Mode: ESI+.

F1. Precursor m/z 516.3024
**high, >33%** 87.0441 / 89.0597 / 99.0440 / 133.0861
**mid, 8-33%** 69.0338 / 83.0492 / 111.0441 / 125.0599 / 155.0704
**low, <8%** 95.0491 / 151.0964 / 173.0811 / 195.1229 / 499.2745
Ion formula probably C22H46NO12+. Observed at 2.6 min.
Chance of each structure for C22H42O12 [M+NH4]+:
  0.28 OCCOCCOCCOCCOC1COC2C(OCCOCCOCCOCCO)COC12
  0.06 O=C(CCCCC(=O)OCCOCCOCCOCCO)OCCOCCOCCOCCO
  0.03 OCCOCCOCCOCCOCCOC1COC2C(OCCOCCOCCO)COC12 (in silico)
  0.63 none of these
Annotated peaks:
  69.0338 C4H5O+
  83.0492 C5H7O+
  87.0441 C4H7O2+
  89.0597 C4H9O2+
  95.0491 C6H7O+
  99.0440 C5H7O2+
  111.0441 C6H7O2+
  125.0599 C7H9O2+
  133.0861 C6H13O3+
  151.0964 C6H15O4+
  155.0704 C8H11O3+
  173.0811 C8H13O4+
  195.1229 C8H19O5+
  499.2745 C22H43O12+ loss of NH3

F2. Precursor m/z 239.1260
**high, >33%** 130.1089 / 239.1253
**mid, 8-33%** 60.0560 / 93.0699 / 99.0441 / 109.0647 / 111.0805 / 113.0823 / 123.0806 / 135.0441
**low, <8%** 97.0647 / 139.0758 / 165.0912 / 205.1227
Ion formula probably C11H20NaO4+. A better scan would help confirm this. Observed at 2.5 min.

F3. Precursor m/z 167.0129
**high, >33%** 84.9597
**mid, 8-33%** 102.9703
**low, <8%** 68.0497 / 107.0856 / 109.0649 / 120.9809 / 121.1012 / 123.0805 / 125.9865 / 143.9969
Likely inorganic or metal-containing ion. Observed at 2.5 min.

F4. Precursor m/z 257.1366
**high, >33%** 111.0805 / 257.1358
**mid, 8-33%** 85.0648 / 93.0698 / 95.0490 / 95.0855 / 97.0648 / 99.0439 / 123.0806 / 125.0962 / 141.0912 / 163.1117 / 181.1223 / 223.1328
Small ions: 163.1117 C11H15O+, 141.0912 C8H13O2+, 125.0962 C8H13O+, 123.0806 C8H11O+, 111.0805 C7H11O+, 99.0439 C5H7O2+, 97.0648 C6H9O+, 95.0855 C7H11+, 95.0490 C6H7O+, 93.0698 C7H9+, 85.0648 C5H9O+. Observed at 2.5 min.

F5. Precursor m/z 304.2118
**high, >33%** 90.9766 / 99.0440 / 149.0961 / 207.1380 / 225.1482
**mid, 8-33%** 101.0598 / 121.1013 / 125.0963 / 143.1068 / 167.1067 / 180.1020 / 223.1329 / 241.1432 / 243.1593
Ion C15H30NO5+, likely [M+NH4]+ of C15H26O5; structure open. A better scan would help confirm this. Observed at 2.5 min.
Annotated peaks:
  99.0440 C5H7O2+
  101.0598 C5H9O2+
  121.1013 C9H13+
  125.0963 C8H13O+
  143.1068 C8H15O2+
  149.0961 C10H13O+
  167.1067 C10H15O2+
  207.1380 C13H19O2+ loss of C2H11NO3
  223.1329 C13H19O3+ loss of C2H11NO2
  225.1482 C13H21O3+ loss of C2H9NO2
  241.1432 C13H21O4+ loss of C2H9NO
  243.1593 C13H23O4+ loss of C2H7NO

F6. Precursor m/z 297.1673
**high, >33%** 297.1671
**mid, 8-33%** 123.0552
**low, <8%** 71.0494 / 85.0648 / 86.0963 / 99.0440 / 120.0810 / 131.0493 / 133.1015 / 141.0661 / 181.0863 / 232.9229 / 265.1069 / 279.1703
Small ions: 133.1015 C10H13+, 123.0552 C6H7N2O+, 120.0810 C8H10N+, 99.0440 C5H7O2+, 86.0963 C5H12N+, 85.0648 C5H9O+, 71.0494 C4H7O+. Observed at 2.5 min.

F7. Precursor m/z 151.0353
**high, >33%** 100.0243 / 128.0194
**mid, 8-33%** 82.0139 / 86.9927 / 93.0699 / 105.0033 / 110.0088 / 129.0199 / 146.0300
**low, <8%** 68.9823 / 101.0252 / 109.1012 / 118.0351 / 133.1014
Probably not a sample metabolite as such: magnesium adduct ion, MgC5H7N2O2+. Observed at 2.6 min.

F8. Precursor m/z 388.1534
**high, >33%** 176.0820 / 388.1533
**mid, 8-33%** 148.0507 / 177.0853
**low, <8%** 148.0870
Tentatively 4'-hydroxytrazodone, O=c1n(CCCN2CCN(c3ccc(O)c(Cl)c3)CC2)nc2ccccn12 (C19H22ClN5O2, [M+H]+). Likely class: Diazinanes. Observed at 2.6 min.
Chance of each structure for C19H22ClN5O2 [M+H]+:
  0.63 4'-hydroxytrazodone, O=c1n(CCCN2CCN(c3ccc(O)c(Cl)c3)CC2)nc2ccccn12
  0.04 O=c1n(CCC[N+]2([O-])CCN(c3cccc(Cl)c3)CC2)nc2ccccn12
  0.33 none of these
Annotated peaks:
  148.0507 C7H6N3O+
  148.0870 C8H10N3+
  176.0820 C9H10N3O+
  388.1533 C19H23ClN5O2+ precursor

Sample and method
Species: Homo sapiens
MS platform: Q Exactive
Sample: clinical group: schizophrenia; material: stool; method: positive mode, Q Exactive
Data set: Schizophrenia and aging study
